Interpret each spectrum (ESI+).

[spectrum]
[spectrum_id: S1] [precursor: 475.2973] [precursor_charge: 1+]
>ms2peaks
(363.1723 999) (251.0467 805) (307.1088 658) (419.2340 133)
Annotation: [M+H]+ of C28H43O4P; best candidate, uncertain: bis(2,4-ditert-butylphenyl) hydrogen phosphate, CC(C)(C)c1ccc(OP(=O)(O)Oc2ccc(C(C)(C)C)cc2C(C)(C)C)c(C(C)(C)C)c1. Confidence 0.59. Retention time: 353 s.
Peak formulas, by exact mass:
- 251.0467 C12H12O4P+
- 307.1088 C16H20O4P+ (C12H24 lost)
- 363.1723 C20H28O4P+ (C8H16 lost)
- 419.2340 C24H36O4P+ (C4H8 lost)
Possible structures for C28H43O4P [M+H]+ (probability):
- bis(2,4-ditert-butylphenyl) hydrogen phosphate, CC(C)(C)c1ccc(OP(=O)(O)Oc2ccc(C(C)(C)C)cc2C(C)(C)C)c(C(C)(C)C)c1, p=0.59
- none of these, p=0.41

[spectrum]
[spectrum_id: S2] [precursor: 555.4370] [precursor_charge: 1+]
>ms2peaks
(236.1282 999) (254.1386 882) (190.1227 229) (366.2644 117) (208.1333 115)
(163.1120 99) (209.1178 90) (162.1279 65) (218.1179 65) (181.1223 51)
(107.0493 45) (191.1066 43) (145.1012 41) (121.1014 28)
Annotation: Tentative composition C31H59N2O6+. Confidence 0.57. Retention time: 354 s.
Peak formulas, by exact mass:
- 107.0493 C7H7O+
- 145.1012 C11H13+
- 162.1279 C11H16N+
- 163.1120 C11H15O+
- 181.1223 C11H17O2+
- 190.1227 C12H16NO+
- 191.1066 C12H15O2+
- 208.1333 C12H18NO2+
- 209.1178 C12H17O3+
- 218.1179 C13H16NO2+
- 236.1282 C13H18NO3+
- 254.1386 C13H20NO4+
- 366.2644 C21H36NO4+ (C10H23NO2 lost)

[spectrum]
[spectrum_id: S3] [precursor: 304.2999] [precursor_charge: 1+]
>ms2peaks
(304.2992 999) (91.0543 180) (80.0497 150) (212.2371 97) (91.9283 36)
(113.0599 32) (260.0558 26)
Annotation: Tentatively Benzododecinium, CCCCCCCCCCCC[N+](C)(C)Cc1ccccc1 or a related isomer (C21H38N, [M]+). Confidence 0.67. Retention time: 371 s.
Peak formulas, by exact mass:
- 80.0497 C5H6N+
- 91.0543 C7H7+
- 212.2371 C14H30N+ (C7H8 lost)
- 304.2992 C21H38N+ (precursor)
Possible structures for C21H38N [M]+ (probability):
- Benzododecinium, CCCCCCCCCCCC[N+](C)(C)Cc1ccccc1, p=0.67
- Cetylpyridinium, CCCCCCCCCCCCCCCC[n+]1ccccc1, p=0.06
- none of these, p=0.27

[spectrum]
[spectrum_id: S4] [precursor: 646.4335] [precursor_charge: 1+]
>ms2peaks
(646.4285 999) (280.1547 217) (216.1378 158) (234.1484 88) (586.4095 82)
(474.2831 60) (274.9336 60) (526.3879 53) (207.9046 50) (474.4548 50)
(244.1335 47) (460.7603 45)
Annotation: Tentative composition C35H61NNaO8+. This scan alone may not settle the call. Confidence 0.74. Retention time: 352 s.
Peak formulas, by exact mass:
- 216.1378 C14H18NO+
- 234.1484 C14H20NO2+
- 244.1335 C15H18NO2+
- 280.1547 C15H22NO4+
- 474.2831 C25H41NNaO6+ (C10H20O2 lost)
- 646.4285 C35H61NNaO8+ (precursor)

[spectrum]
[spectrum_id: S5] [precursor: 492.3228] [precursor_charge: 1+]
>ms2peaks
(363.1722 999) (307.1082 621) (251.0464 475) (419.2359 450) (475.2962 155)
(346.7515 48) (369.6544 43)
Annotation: [M+NH4]+ of C28H43O4P; best candidate, uncertain: bis(2,4-ditert-butylphenyl) hydrogen phosphate, CC(C)(C)c1ccc(OP(=O)(O)Oc2ccc(C(C)(C)C)cc2C(C)(C)C)c(C(C)(C)C)c1. Confidence 0.64. Retention time: 359 s.
Peak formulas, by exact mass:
- 251.0464 C12H12O4P+
- 307.1082 C16H20O4P+ (C12H27N lost)
- 363.1722 C20H28O4P+ (C8H19N lost)
- 419.2359 C24H36O4P+ (C4H11N lost)
- 475.2962 C28H44O4P+ (NH3 lost)
Possible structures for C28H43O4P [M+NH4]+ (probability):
- bis(2,4-ditert-butylphenyl) hydrogen phosphate, CC(C)(C)c1ccc(OP(=O)(O)Oc2ccc(C(C)(C)C)cc2C(C)(C)C)c(C(C)(C)C)c1, p=0.64
- bis(2,6-ditert-butylphenyl) hydrogen phosphate, CC(C)(C)c1cccc(C(C)(C)C)c1OP(=O)(O)Oc1c(C(C)(C)C)cccc1C(C)(C)C, p=0.04
- bis(3,5-ditert-butylphenyl) hydrogen phosphate, CC(C)(C)c1cc(OP(=O)(O)Oc2cc(C(C)(C)C)cc(C(C)(C)C)c2)cc(C(C)(C)C)c1, p=0.03
- none of these, p=0.29

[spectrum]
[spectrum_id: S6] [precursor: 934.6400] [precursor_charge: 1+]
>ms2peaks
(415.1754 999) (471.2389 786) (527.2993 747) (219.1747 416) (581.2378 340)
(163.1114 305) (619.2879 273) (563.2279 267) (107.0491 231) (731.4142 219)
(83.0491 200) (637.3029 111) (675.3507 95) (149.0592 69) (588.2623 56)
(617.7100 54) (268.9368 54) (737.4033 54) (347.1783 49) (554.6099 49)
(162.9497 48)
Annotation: Likely CC(C)(C)c1cc(CCC(=O)OCC(CO)(COC(=O)CCc2cc(C(C)(C)C)c(O)c(C(C)(C)C)c2)COC(=O)CCc2cc(C(C)(C)C)c(O)c(C(C)(C)C)c2)cc(C(C)(C)C)c1O (C56H84O10, [M+NH4]+). Confidence 0.73. Retention time: 359 s.
Peak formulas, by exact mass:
- 83.0491 C5H7O+
- 107.0491 C7H7O+ hydroxybenzyl
- 149.0592 C9H9O2+
- 163.1114 C11H15O+
- 219.1747 C15H23O+ from *Cc1cc(C(C)(C)C)c(O)c(C(C)(C)C)c1
- 347.1783 C27H23+
- 415.1754 C23H27O7+
- 471.2389 C27H35O7+
- 527.2993 C31H43O7+
- 581.2378 C32H37O10+
- 637.3029 C36H45O10+
Possible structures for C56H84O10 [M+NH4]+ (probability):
- CC(C)(C)c1cc(CCC(=O)OCC(CO)(COC(=O)CCc2cc(C(C)(C)C)c(O)c(C(C)(C)C)c2)COC(=O)CCc2cc(C(C)(C)C)c(O)c(C(C)(C)C)c2)cc(C(C)(C)C)c1O, p=0.73
- none of these, p=0.27

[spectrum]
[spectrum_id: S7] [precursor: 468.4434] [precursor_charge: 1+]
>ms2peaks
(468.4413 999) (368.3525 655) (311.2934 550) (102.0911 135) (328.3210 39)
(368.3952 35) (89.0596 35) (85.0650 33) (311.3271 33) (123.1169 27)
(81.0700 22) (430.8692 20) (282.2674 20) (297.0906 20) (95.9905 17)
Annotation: Likely CCCCCCCCCCCCCCCCCC(=O)OCCN1C(C)(C)CC(O)CC1(C)C or a close isomer (C29H57NO3, [M+H]+). Confidence 0.71. Retention time: 349 s.
Peak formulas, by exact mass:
- 85.0650 C5H9O+
- 102.0911 C5H12NO+
- 123.1169 C9H15+
- 311.2934 C20H39O2+ (C9H19NO lost)
- 328.3210 C20H42NO2+ (C9H16O lost)
- 368.3525 C23H46NO2+ (C6H12O lost)
- 468.4413 C29H58NO3+ (precursor)
Possible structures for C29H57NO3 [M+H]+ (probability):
- CCCCCCCCCCCCCCCCCC(=O)OCCN1C(C)(C)CC(O)CC1(C)C, p=0.71
- none of these, p=0.29

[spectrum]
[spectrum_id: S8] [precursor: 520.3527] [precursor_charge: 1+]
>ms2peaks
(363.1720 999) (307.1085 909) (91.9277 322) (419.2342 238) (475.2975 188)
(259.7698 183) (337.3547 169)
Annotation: [M+NH4]+ of C30H47O4P; best candidate, uncertain: bis(2,4-ditert-butylphenyl) ethyl phosphate, CCOP(=O)(Oc1ccc(C(C)(C)C)cc1C(C)(C)C)Oc1ccc(C(C)(C)C)cc1C(C)(C)C. Confidence 0.69. Retention time: 358 s.
Peak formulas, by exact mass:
- 307.1085 C16H20O4P+
- 363.1720 C20H28O4P+ (C10H23N lost)
- 419.2342 C24H36O4P+ (C6H15N lost)
- 475.2975 C28H44O4P+ (C2H7N lost)
Possible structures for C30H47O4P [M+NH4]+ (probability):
- bis(2,4-ditert-butylphenyl) ethyl phosphate, CCOP(=O)(Oc1ccc(C(C)(C)C)cc1C(C)(C)C)Oc1ccc(C(C)(C)C)cc1C(C)(C)C, p=0.69
- none of these, p=0.31

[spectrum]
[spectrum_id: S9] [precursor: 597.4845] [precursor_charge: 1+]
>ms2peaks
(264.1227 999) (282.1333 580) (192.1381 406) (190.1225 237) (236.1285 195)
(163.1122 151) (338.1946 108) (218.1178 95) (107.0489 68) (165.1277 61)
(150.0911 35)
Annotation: Tentative composition C34H65N2O6+. Another ion of the same compound would help confirm this. Confidence 0.70. Retention time: 367 s.
Peak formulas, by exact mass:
- 107.0489 C7H7O+
- 163.1122 C11H15O+
- 165.1277 C11H17O+
- 190.1225 C12H16NO+
- 192.1381 C12H18NO+
- 218.1178 C13H16NO2+
- 236.1285 C13H18NO3+
- 264.1227 C14H18NO4+
- 282.1333 C14H20NO5+

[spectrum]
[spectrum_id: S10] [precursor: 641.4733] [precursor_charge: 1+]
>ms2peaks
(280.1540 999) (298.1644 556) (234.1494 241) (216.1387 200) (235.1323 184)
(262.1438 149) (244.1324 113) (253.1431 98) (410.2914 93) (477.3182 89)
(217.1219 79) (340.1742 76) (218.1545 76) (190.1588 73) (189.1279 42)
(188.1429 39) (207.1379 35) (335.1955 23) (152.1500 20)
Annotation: Tentative composition C35H65N2O8+. Confidence 0.67. Retention time: 352 s.
Peak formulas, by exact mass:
- 189.1279 C13H17O+
- 190.1588 C13H20N+
- 216.1387 C14H18NO+
- 217.1219 C14H17O2+
- 218.1545 C14H20NO+
- 234.1494 C14H20NO2+
- 235.1323 C14H19O3+
- 244.1324 C15H18NO2+
- 253.1431 C14H21O4+
- 262.1438 C15H20NO3+
- 280.1540 C15H22NO4+
- 298.1644 C15H24NO5+
- 340.1742 C17H26NO6+
- 410.2914 C23H40NO5+
- 477.3182 C23H45N2O8+ (C12H20 lost)

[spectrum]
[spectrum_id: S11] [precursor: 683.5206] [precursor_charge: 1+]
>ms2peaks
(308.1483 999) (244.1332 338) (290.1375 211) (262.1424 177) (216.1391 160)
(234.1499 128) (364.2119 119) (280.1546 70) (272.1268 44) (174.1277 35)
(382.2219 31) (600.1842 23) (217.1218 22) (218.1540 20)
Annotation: Tentative composition C38H71N2O8+. Confidence 0.58. Retention time: 363 s.
Peak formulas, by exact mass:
- 216.1391 C14H18NO+
- 234.1499 C14H20NO2+
- 244.1332 C15H18NO2+
- 262.1424 C15H20NO3+
- 272.1268 C16H18NO3+
- 280.1546 C15H22NO4+
- 290.1375 C16H20NO4+
- 308.1483 C16H22NO5+
- 364.2119 C20H30NO5+

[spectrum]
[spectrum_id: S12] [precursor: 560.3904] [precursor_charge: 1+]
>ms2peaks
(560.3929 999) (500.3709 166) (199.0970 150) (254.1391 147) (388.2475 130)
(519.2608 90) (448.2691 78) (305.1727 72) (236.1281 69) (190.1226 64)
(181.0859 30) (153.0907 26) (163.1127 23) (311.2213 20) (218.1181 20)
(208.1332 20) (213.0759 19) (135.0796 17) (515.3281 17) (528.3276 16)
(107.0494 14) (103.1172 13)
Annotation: Tentative composition C31H55NNaO6+. Another ion of the same compound would help confirm this. Confidence 0.53. Retention time: 353 s.
Peak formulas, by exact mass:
- 107.0494 C7H7O+
- 135.0796 C9H11O+
- 153.0907 C9H13O2+
- 163.1127 C11H15O+
- 181.0859 C10H13O3+
- 190.1226 C12H16NO+
- 199.0970 C10H15O4+
- 208.1332 C12H18NO2+
- 213.0759 C10H13O5+
- 218.1181 C13H16NO2+
- 236.1281 C13H18NO3+
- 254.1391 C13H20NO4+
- 305.1727 C16H26NaO4+
- 388.2475 C21H35NNaO4+ (C10H20O2 lost)
- 448.2691 C23H39NNaO6+ (C8H16 lost)
- 500.3709 C29H51NNaO4+ (C2H4O2 lost)
- 560.3929 C31H55NNaO6+ (precursor)

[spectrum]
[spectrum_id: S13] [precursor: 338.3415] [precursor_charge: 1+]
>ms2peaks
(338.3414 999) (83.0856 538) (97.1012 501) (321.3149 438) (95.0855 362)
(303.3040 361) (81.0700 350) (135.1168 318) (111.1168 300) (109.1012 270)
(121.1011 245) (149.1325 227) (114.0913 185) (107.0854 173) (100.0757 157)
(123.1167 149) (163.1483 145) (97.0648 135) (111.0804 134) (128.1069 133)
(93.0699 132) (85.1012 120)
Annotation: Likely formula C22H43NO ([M+H]+, ion C22H44NO+). Class: Fatty Acyls. Confidence 0.98. Retention time: 370 s.
Peak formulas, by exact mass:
- 81.0700 C6H9+
- 83.0856 C6H11+
- 85.1012 C6H13+
- 93.0699 C7H9+
- 95.0855 C7H11+
- 97.0648 C6H9O+
- 97.1012 C7H13+
- 100.0757 C5H10NO+
- 107.0854 C8H11+
- 109.1012 C8H13+
- 111.0804 C7H11O+
- 111.1168 C8H15+
- 114.0913 C6H12NO+
- 121.1011 C9H13+
- 123.1167 C9H15+
- 128.1069 C7H14NO+
- 135.1168 C10H15+
- 149.1325 C11H17+ (C11H27NO lost)
- 163.1483 C12H19+ (C10H25NO lost)
- 303.3040 C22H39+ (H2O + NH3 lost)
- 321.3149 C22H41O+ (NH3 lost)
- 338.3414 C22H44NO+ (precursor)

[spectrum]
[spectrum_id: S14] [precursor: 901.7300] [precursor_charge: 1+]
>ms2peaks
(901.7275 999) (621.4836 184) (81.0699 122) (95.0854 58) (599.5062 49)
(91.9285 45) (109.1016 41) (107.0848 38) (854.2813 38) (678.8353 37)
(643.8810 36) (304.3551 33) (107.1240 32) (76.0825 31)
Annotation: Tentative composition C57H98NaO6+. Retention time: 382 s.
Peak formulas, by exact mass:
- 81.0699 C6H9+
- 95.0854 C7H11+
- 107.0848 C8H11+
- 109.1016 C8H13+
- 599.5062 C39H67O4+
- 621.4836 C39H66NaO4+
- 901.7275 C57H98NaO6+ (precursor)

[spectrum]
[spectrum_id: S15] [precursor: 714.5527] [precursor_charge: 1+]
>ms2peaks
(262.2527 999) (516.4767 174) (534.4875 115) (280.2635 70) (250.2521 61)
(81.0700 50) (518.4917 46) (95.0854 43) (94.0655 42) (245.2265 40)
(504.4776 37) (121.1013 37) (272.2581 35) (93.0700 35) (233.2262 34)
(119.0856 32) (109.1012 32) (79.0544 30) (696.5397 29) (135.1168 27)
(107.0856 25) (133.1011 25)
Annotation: A weak lead: HexCer 34:2;O3, C40H75NO9, [M+H]+. Confidence 0.63. Retention time: 377 s.
Peak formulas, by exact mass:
- 81.0700 C6H9+
- 94.0655 C6H8N+
- 95.0854 C7H11+
- 250.2521 C17H32N+
- 262.2527 C18H32N+
- 280.2635 C18H34NO+
- 516.4767 C34H62NO2+ (C6H14O7 lost)
- 518.4917 C34H64NO2+ (C6H12O7 lost)
- 534.4875 C34H64NO3+ (C6H12O6 lost)

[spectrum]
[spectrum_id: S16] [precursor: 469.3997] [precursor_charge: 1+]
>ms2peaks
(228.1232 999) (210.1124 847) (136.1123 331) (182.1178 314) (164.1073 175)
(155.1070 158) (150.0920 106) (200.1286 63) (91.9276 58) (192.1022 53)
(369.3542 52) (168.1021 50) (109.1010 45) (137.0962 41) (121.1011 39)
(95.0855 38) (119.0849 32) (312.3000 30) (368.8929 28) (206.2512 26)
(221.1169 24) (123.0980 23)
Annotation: Candidate ion formulas, none certain: C27H53N2O4+ 0.67. The first would be C27H52N2O4 as [M+H]+. Assuming C27H53N2O4+: fragment formulas: 228.1232 C11H18NO4+, 210.1124 C11H16NO3+, 200.1286 C10H18NO3+, 192.1022 C11H14NO2+, 182.1178 C10H16NO2+, 168.1021 C9H14NO2+, 164.1073 C10H14NO+, 155.1070 C9H15O2+, 150.0920 C9H12NO+, 137.0962 C9H13O+, 136.1123 C9H14N+, 109.1010 C8H13+. Retention time: 356 s.

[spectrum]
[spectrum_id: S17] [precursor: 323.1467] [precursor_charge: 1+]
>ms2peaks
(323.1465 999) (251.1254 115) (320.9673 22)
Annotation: Tentative composition C15H24NaO6+. This scan alone may not settle the call. Confidence 0.79. Retention time: 363 s.
Peak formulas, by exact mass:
- 251.1254 C12H20NaO4+ (C3H4O2 lost)
- 323.1465 C15H24NaO6+ (precursor)

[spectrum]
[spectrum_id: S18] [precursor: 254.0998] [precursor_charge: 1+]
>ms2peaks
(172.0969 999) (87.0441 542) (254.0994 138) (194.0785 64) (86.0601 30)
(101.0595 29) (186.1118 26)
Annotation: [M+Na]+ of C10H17NO5; best candidate, uncertain: 2-[acetyl(2-acetyloxyethyl)amino]ethyl acetate, CC(=O)OCCN(CCOC(C)=O)C(C)=O. Class: Carboxylic acids and derivatives. Confidence 0.65. Retention time: 357 s.
Peak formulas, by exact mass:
- 87.0441 C4H7O2+ (C6H10NNaO3 lost)
- 172.0969 C8H14NO3+ (C2H3NaO2 lost)
- 194.0785 C8H13NNaO3+ (C2H4O2 lost)
- 254.0994 C10H17NNaO5+ (precursor)
Possible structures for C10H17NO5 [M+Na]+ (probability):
- 2-[acetyl(2-acetyloxyethyl)amino]ethyl acetate, CC(=O)OCCN(CCOC(C)=O)C(C)=O, p=0.65
- none of these, p=0.35

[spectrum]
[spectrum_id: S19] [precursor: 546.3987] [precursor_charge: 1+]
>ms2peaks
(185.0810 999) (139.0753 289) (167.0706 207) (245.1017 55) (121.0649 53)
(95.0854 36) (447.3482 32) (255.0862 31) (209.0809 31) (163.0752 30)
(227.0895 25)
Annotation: Tentative composition C27H57NNaO8+. Another ion of the same compound would help confirm this. Confidence 0.74. Retention time: 349 s.
Peak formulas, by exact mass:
- 121.0649 C8H9O+
- 139.0753 C8H11O2+
- 167.0706 C9H11O3+
- 185.0810 C9H13O4+
- 245.1017 C11H17O6+

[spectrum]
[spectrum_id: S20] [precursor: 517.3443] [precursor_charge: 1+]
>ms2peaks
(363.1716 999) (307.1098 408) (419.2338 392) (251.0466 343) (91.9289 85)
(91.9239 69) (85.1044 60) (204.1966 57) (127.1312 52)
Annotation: Tentative composition C31H50O4P+. Confidence 0.59. Retention time: 372 s.
Peak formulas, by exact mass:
- 251.0466 C12H12O4P+
- 307.1098 C16H20O4P+
- 363.1716 C20H28O4P+ (C11H22 lost)
- 419.2338 C24H36O4P+ (C7H14 lost)
Possible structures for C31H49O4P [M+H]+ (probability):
- CC(C)OP(=O)(Oc1ccc(C(C)(C)C)cc1C(C)(C)C)Oc1ccc(C(C)(C)C)cc1C(C)(C)C (in silico), p=0.12
- none of these, p=0.88

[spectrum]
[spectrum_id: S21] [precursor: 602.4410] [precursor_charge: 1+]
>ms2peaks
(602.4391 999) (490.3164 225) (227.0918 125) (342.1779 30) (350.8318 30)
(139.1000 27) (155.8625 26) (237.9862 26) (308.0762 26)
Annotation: Tentative composition C34H61NNaO6+. This scan alone may not settle the call. Confidence 0.72. Retention time: 368 s.
Peak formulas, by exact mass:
- 227.0918 C11H15O5+
- 490.3164 C26H45NNaO6+ (C8H16 lost)
- 602.4391 C34H61NNaO6+ (precursor)

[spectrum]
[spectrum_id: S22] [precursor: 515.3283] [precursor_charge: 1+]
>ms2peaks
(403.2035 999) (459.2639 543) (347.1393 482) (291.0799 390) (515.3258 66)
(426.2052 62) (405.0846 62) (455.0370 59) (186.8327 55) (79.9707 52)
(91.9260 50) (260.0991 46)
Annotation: Likely formula C31H47O4P ([M+H]+, ion C31H48O4P+). Confidence 0.83. Retention time: 352 s.
Peak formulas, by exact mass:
- 291.0799 C15H16O4P+
- 347.1393 C19H24O4P+ (C12H24 lost)
- 403.2035 C23H32O4P+ (C8H16 lost)
- 459.2639 C27H40O4P+ (C4H8 lost)
- 515.3258 C31H48O4P+ (precursor)

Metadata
Source: Zea mays, Bacillus subtilis
Acquired on: Q-Exactive
Preparation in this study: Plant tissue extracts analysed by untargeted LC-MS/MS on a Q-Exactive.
Run details: material: root; time: time point T1
Dataset: Corn Time Laps II
